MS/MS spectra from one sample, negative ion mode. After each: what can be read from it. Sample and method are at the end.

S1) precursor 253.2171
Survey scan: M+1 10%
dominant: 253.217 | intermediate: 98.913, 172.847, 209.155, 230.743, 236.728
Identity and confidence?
C16H29O2-; most likely C16H30O2 as [M-H]-. No structure assigned. Retention time: 1598 s. CE 30.

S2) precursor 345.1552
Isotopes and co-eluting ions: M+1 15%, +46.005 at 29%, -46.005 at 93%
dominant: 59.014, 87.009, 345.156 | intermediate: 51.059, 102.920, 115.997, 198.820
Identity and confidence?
Ion formula probably C16H25O8-. (p = 0.63). Retention time: 1598 s. CE 30.
Peaks:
m/z 59.014 C2H3O2-
m/z 87.009 C3H3O3-
m/z 345.156 precursor

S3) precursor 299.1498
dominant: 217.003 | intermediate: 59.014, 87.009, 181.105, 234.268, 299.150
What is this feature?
Ion formula probably C15H23O6-. This scan alone may not settle the call. Some main peaks are unassigned, so the spectrum may be mixed. The spectrum may be mixed. Retention time: 1597 s. CE 30.

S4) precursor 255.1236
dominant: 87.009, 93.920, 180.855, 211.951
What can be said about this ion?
Ion formula probably C13H19O5-. The spectrum may be mixed. Retention time: 1597 s. CE 30.

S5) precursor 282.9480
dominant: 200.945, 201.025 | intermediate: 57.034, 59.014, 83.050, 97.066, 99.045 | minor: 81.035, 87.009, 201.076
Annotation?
No confident formula. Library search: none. The spectrum may be mixed. Retention time: 1597 s. CE 30.

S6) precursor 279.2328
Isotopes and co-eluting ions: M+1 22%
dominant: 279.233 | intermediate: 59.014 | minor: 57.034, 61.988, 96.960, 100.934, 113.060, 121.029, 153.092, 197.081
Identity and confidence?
Composition C18H31O2-; not identified further. Retention time: 1598 s. CE 30.

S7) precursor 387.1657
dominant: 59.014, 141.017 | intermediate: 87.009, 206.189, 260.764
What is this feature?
Ion formula probably C18H27O9-. This scan alone may not settle the call. Some main peaks are unassigned, so the spectrum may be mixed. The spectrum may be mixed. Retention time: 1597 s. CE 30.

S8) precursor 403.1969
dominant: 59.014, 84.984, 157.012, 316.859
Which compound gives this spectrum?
Ion formula probably C19H31O9-. Some main peaks are unassigned, so the spectrum may be mixed. The spectrum may be mixed. Retention time: 1597 s. CE 30.

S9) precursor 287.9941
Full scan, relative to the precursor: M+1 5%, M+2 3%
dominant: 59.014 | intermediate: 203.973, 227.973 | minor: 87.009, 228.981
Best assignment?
Precursor loses C2H4O2 to 227.973. Ranked ion formulas (unconfirmed): C8H8N3O5P2- (88% of fragment height); C6H11NO8PS- (89% of fragment height). Top candidate: [M-H]- of C8H9N3O5P2. If C8H8N3O5P2-: peaks explained: 227.973 C6H4N3O3P2-, 203.973 C4H4N3O3P2-, 59.014 C2H3O2-. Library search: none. Retention time: 1596 s. CE 30.

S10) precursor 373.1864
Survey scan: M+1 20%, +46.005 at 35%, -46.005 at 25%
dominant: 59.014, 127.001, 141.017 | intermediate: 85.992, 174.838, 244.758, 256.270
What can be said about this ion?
Ion formula probably C18H29O8-. This scan alone may not settle the call. Some main peaks are unassigned, so the spectrum may be mixed. Retention time: 1597 s. CE 30.

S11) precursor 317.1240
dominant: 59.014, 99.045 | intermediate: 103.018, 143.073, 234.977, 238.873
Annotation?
Composition C14H21O8-; not identified further. This scan alone may not settle the call. (p = 0.96) The spectrum may be mixed. Retention time: 1596 s. CE 30.
Peaks:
m/z 59.014 C2H3O2-
m/z 99.045 C5H7O2-

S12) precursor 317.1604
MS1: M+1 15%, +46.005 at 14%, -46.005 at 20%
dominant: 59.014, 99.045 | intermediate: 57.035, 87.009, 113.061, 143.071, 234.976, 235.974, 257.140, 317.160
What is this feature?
Ion formula probably C15H25O7-. (p = 0.84). Retention time: 1598 s. CE 30.
Peaks:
m/z 57.035 C3H5O-
m/z 59.014 C2H3O2-
m/z 87.009 C3H3O3-
m/z 99.045 C5H7O2-
m/z 113.061 C6H9O2-
m/z 143.071 C7H11O3-
m/z 257.140 C13H21O5-
m/z 317.160 precursor

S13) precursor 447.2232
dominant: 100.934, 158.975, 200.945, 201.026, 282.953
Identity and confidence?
Ion formula probably C21H35O10-. This scan alone may not settle the call. Some main peaks are unassigned, so the spectrum may be mixed. The spectrum may be mixed. Retention time: 1596 s. CE 30.

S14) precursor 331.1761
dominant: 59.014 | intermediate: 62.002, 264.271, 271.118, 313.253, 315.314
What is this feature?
Ion formula probably C16H27O7-. (p = 0.61) The spectrum may be mixed. Retention time: 1597 s. CE 30.
Peaks:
m/z 59.014 C2H3O2-
m/z 271.118 C13H19O6-

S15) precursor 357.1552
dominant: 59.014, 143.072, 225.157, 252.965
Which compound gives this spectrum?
Ion formula probably C17H25O8-. (p = 0.55) The spectrum may be mixed. Retention time: 1598 s. CE 30.
Peaks:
m/z 59.014 C2H3O2-
m/z 143.072 C7H11O3-

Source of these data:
Acquired on: Thermo Orbitrap ID-X Tribrid
Run type: pooled QC
Method: negative mode lipidomics, C18
Sample: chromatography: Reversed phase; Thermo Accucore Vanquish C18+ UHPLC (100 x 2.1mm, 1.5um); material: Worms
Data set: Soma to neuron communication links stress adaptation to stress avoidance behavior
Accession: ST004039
